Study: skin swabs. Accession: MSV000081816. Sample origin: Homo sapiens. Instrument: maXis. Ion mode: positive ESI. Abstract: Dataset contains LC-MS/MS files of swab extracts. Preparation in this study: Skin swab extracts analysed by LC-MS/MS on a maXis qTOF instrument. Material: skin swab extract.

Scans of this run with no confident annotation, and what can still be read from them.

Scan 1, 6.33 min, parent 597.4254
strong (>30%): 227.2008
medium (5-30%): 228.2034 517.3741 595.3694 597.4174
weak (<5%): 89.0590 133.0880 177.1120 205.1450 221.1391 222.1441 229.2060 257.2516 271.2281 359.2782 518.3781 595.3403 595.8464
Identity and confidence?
Tentatively CCCCCCCCCCCC(=O)OCCOCCOCCOCCOCCOCCOCCOCCOCCO or a related isomer (C30H60O11, [M+H]+). Likely class: Fatty Acyls. (p = 0.69).
Fragment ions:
- 227.2008: C14H27O2+
- 517.3741: C28H53O8+ (C2H8O3 lost)
- 597.4174: C30H61O11+ precursor
Candidates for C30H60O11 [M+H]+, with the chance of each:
- CCCCCCCCCCCC(=O)OCCOCCOCCOCCOCCOCCOCCOCCOCCO, p=0.69
- not listed, p=0.31

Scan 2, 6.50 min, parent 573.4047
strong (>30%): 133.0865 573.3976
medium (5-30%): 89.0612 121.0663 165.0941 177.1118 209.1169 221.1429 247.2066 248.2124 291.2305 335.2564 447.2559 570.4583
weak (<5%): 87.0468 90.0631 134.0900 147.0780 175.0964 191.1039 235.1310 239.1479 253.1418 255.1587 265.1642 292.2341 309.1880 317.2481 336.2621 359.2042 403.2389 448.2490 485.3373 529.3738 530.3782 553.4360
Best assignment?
Likely formula C31H56O9 ([M+H]+, ion C31H57O9+). (p = 0.80).
Fragment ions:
- 121.0663: C8H9O+
- 175.0964: C8H15O4+
- 209.1169: C12H17O3+
- 235.1310: C14H19O3+
- 239.1479: C10H23O6+
- 247.2066: C17H27O+
- 253.1418: C14H21O4+
- 255.1587: C14H23O4+
- 265.1642: C12H25O6+
- 291.2305: C19H31O2+
- 335.2564: C21H35O3+
- 359.2042: C18H31O7+
- 447.2559: C22H39O9+ (C9H18 lost)
- 529.3738: C29H53O8+ (C2H4O lost)
- 573.3976: C31H57O9+ precursor
Candidates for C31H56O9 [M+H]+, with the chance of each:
- CCCCCCC(C)(C)c1ccc(OCCOCCOCCOCCOCCOCCOCCOCCO)cc1, p=0.18
- CCCCCCCCCc1ccc(OCCOCCOCCOCCOCCOCCOCCOCCO)cc1, p=0.15
- not listed, p=0.67

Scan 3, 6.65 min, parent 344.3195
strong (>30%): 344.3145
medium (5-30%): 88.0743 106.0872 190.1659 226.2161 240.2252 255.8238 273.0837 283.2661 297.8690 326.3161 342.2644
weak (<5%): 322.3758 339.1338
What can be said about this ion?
Tentatively N,N-bis(2-hydroxyethyl)hexadecanamide, CCCCCCCCCCCCCCCC(=O)N(CCO)CCO or a related isomer (C20H41NO3, [M+H]+). This scan alone may not settle the call. (p = 0.61).
Fragment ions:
- 88.0743: C4H10NO+
- 106.0872: C4H12NO2+
- 226.2161: C14H28NO+ (C6H14O2 lost)
- 283.2661: C18H35O2+ (C2H7NO lost)
- 344.3145: C20H42NO3+ precursor
Candidates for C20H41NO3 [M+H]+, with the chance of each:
- N,N-bis(2-hydroxyethyl)hexadecanamide, CCCCCCCCCCCCCCCC(=O)N(CCO)CCO, p=0.61
- not listed, p=0.39

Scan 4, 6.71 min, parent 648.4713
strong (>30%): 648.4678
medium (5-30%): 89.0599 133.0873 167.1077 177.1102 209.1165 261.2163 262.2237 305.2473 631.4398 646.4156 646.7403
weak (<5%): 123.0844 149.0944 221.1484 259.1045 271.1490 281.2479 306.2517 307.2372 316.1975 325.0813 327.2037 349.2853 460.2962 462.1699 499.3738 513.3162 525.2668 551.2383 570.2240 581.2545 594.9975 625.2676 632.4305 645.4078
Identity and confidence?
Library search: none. No confident formula. Mass differences fit NH3 to 631.4398. By mass alone: 89.0599 C4H9O2+. Possible markers: 89.0599 (polyethylene glycol unit).

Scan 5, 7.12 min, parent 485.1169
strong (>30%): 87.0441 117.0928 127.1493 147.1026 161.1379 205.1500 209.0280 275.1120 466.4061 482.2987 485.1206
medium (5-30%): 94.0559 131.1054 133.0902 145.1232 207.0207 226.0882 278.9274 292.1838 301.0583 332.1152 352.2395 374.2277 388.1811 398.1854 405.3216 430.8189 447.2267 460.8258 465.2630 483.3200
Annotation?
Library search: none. No confident formula. By mass alone: 127.1493 C9H19+, 87.0441 C4H7O2+.

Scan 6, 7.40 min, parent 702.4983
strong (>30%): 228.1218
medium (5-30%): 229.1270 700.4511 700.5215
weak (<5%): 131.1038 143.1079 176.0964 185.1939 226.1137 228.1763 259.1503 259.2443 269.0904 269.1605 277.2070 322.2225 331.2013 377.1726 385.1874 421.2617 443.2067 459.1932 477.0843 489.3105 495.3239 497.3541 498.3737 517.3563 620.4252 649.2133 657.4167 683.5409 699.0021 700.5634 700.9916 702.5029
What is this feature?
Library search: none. Ranked ion formulas (unconfirmed): C38H72NO8S+ 0.12.

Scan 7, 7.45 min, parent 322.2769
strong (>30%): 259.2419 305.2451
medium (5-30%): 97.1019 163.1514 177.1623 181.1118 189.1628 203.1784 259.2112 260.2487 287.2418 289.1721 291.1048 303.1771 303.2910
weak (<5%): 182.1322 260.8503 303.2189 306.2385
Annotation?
Ion formula probably C20H36NO2+. (p = 0.64).
Fragment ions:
- 97.1019: C7H13+
- 177.1623: C13H21+ (C7H15NO2 lost)
- 189.1628: C14H21+ (C6H15NO2 lost)
- 203.1784: C15H23+ (C5H13NO2 lost)
- 259.2419: C19H31+ (CH5NO2 lost)
- 305.2451: C20H33O2+ (NH3 lost)

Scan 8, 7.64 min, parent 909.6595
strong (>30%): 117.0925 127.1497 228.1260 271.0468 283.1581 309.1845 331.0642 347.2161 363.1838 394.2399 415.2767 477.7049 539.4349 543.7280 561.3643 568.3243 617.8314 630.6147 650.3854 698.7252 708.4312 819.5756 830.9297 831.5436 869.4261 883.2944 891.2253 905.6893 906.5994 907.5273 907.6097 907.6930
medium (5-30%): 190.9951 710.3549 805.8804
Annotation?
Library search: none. No confident formula. By mass alone: 127.1497 C9H19+, 117.0925 C6H13O2+.

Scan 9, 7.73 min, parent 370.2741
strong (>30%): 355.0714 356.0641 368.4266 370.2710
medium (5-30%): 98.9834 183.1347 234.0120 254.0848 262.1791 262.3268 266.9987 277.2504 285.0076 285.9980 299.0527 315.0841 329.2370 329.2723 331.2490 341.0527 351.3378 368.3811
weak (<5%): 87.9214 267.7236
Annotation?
Ion formula probably C22H37NNaO2+. Another ion of the same compound would help confirm this. Much of the strong signal is not assigned to this ion.

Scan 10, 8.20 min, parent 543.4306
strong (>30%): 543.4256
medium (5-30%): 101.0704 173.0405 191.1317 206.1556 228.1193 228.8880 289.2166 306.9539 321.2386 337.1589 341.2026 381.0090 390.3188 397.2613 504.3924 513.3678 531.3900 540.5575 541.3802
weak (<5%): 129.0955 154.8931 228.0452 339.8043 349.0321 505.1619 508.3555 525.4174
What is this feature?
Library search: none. No confident formula. Mass differences fit H2O to 525.4174. By mass alone: 101.0704 C4H9N2O+.

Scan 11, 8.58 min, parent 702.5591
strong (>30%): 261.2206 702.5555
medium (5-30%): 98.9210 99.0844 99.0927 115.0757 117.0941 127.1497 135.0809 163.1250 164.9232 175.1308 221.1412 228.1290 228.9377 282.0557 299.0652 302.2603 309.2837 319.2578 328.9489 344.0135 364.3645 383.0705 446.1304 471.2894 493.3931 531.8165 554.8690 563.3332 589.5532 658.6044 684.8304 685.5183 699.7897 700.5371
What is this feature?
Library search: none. No confident formula. By mass alone: 127.1497 C9H19+, 99.0927 C5H11N2+.

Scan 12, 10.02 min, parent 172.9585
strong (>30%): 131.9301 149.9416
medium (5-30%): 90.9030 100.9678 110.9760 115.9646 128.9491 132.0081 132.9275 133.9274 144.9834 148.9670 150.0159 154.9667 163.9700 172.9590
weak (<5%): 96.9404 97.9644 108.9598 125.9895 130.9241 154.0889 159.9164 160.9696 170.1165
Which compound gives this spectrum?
Likely inorganic or metal-containing ion. (p = 0.80)
